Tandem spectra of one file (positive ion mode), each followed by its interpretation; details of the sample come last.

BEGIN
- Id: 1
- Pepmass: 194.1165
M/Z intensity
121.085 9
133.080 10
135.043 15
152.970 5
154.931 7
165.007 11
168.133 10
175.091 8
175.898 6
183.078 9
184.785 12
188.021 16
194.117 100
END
Best ion formula, uncertain: C11H16NO2+. This scan alone may not settle the call. RT = 573 s

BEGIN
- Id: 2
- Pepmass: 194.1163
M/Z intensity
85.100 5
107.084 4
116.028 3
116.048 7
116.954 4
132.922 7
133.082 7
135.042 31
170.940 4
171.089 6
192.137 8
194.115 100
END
Best ion formula, uncertain: C11H16NO2+. Confidence 0.51. RT = 565 s.
Peak formulas, by exact mass: 194.115 = C11H16NO2+ precursor | 135.042 = C8H7O2+ loss of C3H9N | 116.048 = C8H6N+ loss of C3H10O2 | 107.084 = C8H11+ loss of C3H5NO2 | 85.100 = C6H13+ loss of C5H3NO2
Ranked candidates for C11H15NO2 [M+H]+: 1,3-Benzodioxolylbutanamine, CCC(N)Cc1ccc2c(c1)OCO2 (0.12) | none of these (0.88)

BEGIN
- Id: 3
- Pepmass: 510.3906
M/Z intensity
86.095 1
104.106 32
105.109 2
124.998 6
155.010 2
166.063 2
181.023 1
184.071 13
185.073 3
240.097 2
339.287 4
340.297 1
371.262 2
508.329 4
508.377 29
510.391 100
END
Likely formula C26H56NO6P ([M+H]+, ion C26H57NO6P+). Likely class: Glycerophospholipids. Confidence 0.95. RT = 566 s.
Peak formulas, by exact mass: 510.391 = C26H57NO6P+ precursor | 240.097 = C8H19NO5P+ | 184.071 = C5H15NO4P+ | 155.010 = C3H8O5P+ | 124.998 = C2H6O4P+ | 104.106 = C5H14NO+ | 86.095 = C5H12N+

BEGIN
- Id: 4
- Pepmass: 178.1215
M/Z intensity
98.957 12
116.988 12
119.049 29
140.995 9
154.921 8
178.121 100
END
Best ion formula, uncertain: C11H16NO+. RT = 578 s

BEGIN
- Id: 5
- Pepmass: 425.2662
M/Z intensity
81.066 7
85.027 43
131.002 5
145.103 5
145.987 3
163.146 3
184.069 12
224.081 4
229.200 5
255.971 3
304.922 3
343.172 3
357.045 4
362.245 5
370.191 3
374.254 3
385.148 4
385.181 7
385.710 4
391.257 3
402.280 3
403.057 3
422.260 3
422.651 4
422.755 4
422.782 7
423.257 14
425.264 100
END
Best ion formula, uncertain: C20H42O7P+. The call may need more than this one scan. RT = 580 s

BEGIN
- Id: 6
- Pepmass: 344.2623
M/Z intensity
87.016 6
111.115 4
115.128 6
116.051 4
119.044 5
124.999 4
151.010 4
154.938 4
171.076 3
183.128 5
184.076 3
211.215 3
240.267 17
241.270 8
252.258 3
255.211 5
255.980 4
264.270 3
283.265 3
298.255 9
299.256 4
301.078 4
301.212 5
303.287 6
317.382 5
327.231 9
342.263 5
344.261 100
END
Best ion formula, uncertain: C19H38NO2S+. This scan alone may not settle the call. RT = 574 s

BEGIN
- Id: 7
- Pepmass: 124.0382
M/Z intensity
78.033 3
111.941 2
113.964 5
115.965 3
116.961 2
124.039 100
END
Best ion formula, uncertain: C6H6NO2+. RT = 569 s

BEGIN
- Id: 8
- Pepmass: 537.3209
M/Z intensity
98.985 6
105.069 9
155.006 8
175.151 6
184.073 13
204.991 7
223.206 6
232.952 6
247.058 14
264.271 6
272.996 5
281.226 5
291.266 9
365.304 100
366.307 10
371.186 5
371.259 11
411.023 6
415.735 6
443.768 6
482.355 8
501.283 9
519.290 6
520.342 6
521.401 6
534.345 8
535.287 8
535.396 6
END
A weak lead: LPG 20:2, C26H49O9P, [M+H]+. This scan alone may not settle the call. Confidence 0.69. RT = 576 s.
Peak formulas, by exact mass: 371.259 = C24H35O3+ loss of C2H15O6P | 365.304 = C23H41O3+ loss of C3H9O6P | 291.266 = C20H35O+ | 281.226 = C21H29+ | 105.069 = C8H9+

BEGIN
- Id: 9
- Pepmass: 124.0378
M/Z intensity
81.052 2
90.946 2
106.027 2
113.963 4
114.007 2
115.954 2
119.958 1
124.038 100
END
Ion formula C6H6NO2+; adduct and structure open. This scan alone may not settle the call. RT = 567 s

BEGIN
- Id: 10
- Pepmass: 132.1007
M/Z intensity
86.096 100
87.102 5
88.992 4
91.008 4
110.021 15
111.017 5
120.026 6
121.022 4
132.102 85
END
Tentatively Leucine, CC(C)CC(N)C(=O)O or a related isomer (C6H13NO2, [M+H]+). Likely class: Carboxylic acids and derivatives. This scan alone may not settle the call. Confidence 0.58. RT = 570 s.
Peak formulas, by exact mass: 132.102 = C6H14NO2+ precursor | 86.096 = C5H12N+ loss of CH2O2
Ranked candidates for C6H13NO2 [M+H]+: Leucine, CC(C)CC(N)C(=O)O (0.58) | Isoleucine, CCC(C)C(N)C(=O)O (0.05) | none of these (0.37)

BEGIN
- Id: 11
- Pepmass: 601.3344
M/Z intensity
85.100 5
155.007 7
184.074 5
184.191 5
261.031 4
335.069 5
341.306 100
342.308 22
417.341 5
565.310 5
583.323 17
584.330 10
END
Likely the lipid LPI 18:0 (C27H53O12P, [M+H]+). Confidence 0.89. RT = 570 s.
Peak formulas, by exact mass: 583.323 = C27H52O11P+ loss of H2O | 565.310 = C27H50O10P+ loss of 2 H2O | 341.306 = C21H41O3+ | 335.069 = C9H20O11P+ | 85.100 = C6H13+

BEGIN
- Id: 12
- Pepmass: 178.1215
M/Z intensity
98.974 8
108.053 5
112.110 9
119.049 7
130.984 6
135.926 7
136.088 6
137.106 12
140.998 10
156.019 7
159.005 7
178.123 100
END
Best ion formula, uncertain: C11H16NO+. This scan alone may not settle the call. RT = 572 s

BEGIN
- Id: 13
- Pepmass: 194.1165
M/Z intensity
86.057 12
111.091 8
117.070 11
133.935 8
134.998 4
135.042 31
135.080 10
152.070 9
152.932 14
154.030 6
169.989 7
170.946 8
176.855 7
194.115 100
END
Likely formula C11H15NO2 ([M+H]+, ion C11H16NO2+). RT = 578 s

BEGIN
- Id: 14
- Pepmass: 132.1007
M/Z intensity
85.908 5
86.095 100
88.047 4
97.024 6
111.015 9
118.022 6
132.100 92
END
Likely formula C6H13NO2 ([M+H]+, ion C6H14NO2+). Likely class: Carboxylic acids and derivatives. This scan alone may not settle the call. Confidence 0.79. RT = 572 s.
Peak formulas, by exact mass: 132.100 = C6H14NO2+ precursor | 86.095 = C5H12N+ loss of CH2O2
Ranked candidates for C6H13NO2 [M+H]+: Leucine, CC(C)CC(N)C(=O)O (0.23) | Isoleucine, CCC(C)C(N)C(=O)O (0.04) | none of these (0.73)

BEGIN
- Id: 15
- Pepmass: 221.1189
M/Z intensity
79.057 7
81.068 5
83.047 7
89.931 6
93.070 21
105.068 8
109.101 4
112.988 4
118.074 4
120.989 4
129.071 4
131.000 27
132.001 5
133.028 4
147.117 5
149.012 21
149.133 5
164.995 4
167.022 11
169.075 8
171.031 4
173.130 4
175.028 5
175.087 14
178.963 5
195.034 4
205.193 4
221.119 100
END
Losses from the precursor: C2H2O3 to 147.117. Fragments with one fitting formula: 109.101 C8H13+, 93.070 C7H9+. RT = 580 s

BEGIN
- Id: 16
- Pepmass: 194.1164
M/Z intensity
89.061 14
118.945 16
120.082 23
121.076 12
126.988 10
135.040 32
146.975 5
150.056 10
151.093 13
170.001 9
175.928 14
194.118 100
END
Best ion formula, uncertain: C11H16NO2+. This scan alone may not settle the call. RT = 568 s

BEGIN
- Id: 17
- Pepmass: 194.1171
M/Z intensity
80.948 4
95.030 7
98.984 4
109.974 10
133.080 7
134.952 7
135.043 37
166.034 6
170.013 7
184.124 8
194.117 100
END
Best ion formula, uncertain: C11H16NO2+. RT = 567 s

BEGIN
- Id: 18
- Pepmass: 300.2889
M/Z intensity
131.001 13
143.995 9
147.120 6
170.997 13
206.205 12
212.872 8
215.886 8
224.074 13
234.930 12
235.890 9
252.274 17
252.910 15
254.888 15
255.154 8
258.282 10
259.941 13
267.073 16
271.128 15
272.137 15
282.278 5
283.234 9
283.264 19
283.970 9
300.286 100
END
Ion formula C18H38NO2+; adduct and structure open. Much of the strong signal is not assigned to this ion. RT = 580 s

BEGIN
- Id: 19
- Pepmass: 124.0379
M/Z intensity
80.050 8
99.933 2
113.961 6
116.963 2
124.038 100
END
Ion formula C6H6NO2+; adduct and structure open. This scan alone may not settle the call. RT = 570 s

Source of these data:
Organism: Mus musculus
MS platform: maXis
Preparation in this study: Tissue and fecal extracts in solvent, with extraction solvent blanks, pooled QC and dilution series; LC-MS on a maXis QTOF.
Title: CalTech murine model autism study
Accession: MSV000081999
